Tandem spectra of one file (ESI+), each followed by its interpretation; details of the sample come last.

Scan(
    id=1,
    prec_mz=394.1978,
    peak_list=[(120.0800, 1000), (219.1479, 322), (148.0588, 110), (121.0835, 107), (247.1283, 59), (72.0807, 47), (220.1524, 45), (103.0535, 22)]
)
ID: Ion C19H28N3O6+, likely [M+H]+ of C19H27N3O6; structure open. Confidence 0.95. Elutes at 93 s.
Possible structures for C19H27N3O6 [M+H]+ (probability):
- Phe-Val-Glu, CC(C)C(NC(=O)C(N)Cc1ccccc1)C(=O)NC(CCC(=O)O)C(=O)O 23%
- Val-Phe-Glu, CC(C)C(N)C(=O)NC(Cc1ccccc1)C(=O)NC(CCC(=O)O)C(=O)O 5%
- something else 72%
Fragment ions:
- 72.0807 C4H10N+
- 148.0588 C5H10NO4+
- 219.1479 C13H19N2O+
- 247.1283 C10H19N2O5+

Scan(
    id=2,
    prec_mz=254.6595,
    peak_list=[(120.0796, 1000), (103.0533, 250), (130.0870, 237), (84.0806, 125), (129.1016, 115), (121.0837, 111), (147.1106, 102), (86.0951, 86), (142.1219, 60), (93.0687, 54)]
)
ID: No formula scored well. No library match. Elutes at 97 s.

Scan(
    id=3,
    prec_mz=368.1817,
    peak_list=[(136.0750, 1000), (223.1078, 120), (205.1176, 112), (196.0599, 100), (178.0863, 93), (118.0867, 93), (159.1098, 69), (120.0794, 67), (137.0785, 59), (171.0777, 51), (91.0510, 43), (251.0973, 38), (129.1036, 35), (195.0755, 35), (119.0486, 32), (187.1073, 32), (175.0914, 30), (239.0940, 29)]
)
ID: Ion C17H26N3O6+, likely [M+H]+ of C17H25N3O6; structure open. Confidence 0.89. Elutes at 127 s.
Possible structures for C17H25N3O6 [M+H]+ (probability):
- Ser-Tyr-Val, CC(C)C(NC(=O)C(Cc1ccc(O)cc1)NC(=O)C(N)CO)C(=O)O 46%
- Tyr-Ser-Val, CC(C)C(NC(=O)C(CO)NC(=O)C(N)Cc1ccc(O)cc1)C(=O)O 30%
- something else 24%
Fragment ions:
- 136.0750 C8H10NO+
- 196.0599 C9H10NO4+
- 205.1176 C8H17N2O4+
- 223.1078 C14H13N3+•

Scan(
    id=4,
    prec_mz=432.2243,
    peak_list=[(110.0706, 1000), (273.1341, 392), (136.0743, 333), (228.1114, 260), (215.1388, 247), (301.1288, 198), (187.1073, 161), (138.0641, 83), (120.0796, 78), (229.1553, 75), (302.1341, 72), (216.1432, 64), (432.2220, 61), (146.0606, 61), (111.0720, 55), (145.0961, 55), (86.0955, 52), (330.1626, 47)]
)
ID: [M+H]+ of C21H29N5O5; a weak lead is CCC(C)C(NC(=O)C(Cc1ccc(O)cc1)NC(=O)C(N)Cc1cnc[nH]1)C(=O)O or something close to it. Confidence 0.52. Elutes at 97 s.
Possible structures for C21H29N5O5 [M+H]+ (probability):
- CCC(C)C(NC(=O)C(Cc1ccc(O)cc1)NC(=O)C(N)Cc1cnc[nH]1)C(=O)O 6%
- CC(C)CC(NC(=O)C(Cc1ccc(O)cc1)NC(=O)C(N)Cc1cnc[nH]1)C(=O)O 6%
- something else 88%
Fragment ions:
- 86.0955 C5H12N+
- 110.0706 C5H8N3+
- 136.0743 C8H10NO+
- 138.0641 C6H8N3O+
- 145.0961 C6H13N2O2+
- 187.1073 C8H15N2O3+
- 215.1388 C10H19N2O3+
- 228.1114 C13H14N3O+
- 432.2220 C21H30N5O5+ precursor

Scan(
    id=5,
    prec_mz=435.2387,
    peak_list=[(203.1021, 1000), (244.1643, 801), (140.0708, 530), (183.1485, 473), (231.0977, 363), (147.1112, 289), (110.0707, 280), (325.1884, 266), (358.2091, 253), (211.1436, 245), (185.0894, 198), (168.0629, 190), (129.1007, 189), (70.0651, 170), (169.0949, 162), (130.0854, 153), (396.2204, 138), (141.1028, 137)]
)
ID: Probably not a sample metabolite as such: magnesium adduct ion, MgC15H38N3O8Na+. Confidence 0.59. Elutes at 135 s.

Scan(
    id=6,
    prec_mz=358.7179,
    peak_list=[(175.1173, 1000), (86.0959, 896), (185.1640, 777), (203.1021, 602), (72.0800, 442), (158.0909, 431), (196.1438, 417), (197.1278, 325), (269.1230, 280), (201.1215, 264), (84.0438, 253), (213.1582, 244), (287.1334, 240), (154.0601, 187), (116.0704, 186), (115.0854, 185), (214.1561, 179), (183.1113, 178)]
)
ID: Low-mass fragments fit 116.0704 C5H10NO2+, 115.0854 C5H11N2O+, 86.0959 C5H12N+, 84.0438 C4H6NO+, 72.0800 C4H10N+. Often a marker: 86.0959 (leucine or isoleucine immonium), 84.0438 (glutamate or glutamine fragment); isomers are possible. No formula scored well. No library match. Elutes at 134 s.

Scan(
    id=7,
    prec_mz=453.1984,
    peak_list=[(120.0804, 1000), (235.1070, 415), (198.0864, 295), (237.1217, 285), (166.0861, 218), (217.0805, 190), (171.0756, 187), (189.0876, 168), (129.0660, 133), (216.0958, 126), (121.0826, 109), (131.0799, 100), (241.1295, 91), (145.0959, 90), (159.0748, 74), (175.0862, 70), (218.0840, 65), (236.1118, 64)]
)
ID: Low-mass fragments fit 166.0861 C9H12NO2+, 159.0748 C6H11N2O3+, 145.0959 C6H13N2O2+, 131.0799 C5H11N2O2+. No formula scored well. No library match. Elutes at 97 s.

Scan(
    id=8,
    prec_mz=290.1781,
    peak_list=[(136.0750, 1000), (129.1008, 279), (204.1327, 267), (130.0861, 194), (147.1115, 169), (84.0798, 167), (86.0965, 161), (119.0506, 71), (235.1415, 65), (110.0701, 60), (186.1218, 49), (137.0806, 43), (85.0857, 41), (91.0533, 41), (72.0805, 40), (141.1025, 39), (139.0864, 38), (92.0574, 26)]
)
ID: Low-mass fragments fit 147.1115 C6H15N2O2+, 130.0861 C6H12NO2+, 86.0965 C5H12N+, 84.0798 C5H10N+. Often a marker: 86.0965 (leucine or isoleucine immonium), 84.0798 (lysine or pipecolate immonium); isomers are possible. Tentative formulas, best first: C14H28NO3S+ (47% of fragment height). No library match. Elutes at 107 s.

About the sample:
Species: Mus musculus
MS platform: maXis
Sex: female
Material: feces
Time: day 15
Extract: 50% methanol
Treatment: Salmonella infection
Health: unhealthy (Salmonella infected)
Method: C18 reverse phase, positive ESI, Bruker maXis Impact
Study: SEED - Mouse Fecal Samples
Tags: mouse, fecal, CMI, SEED
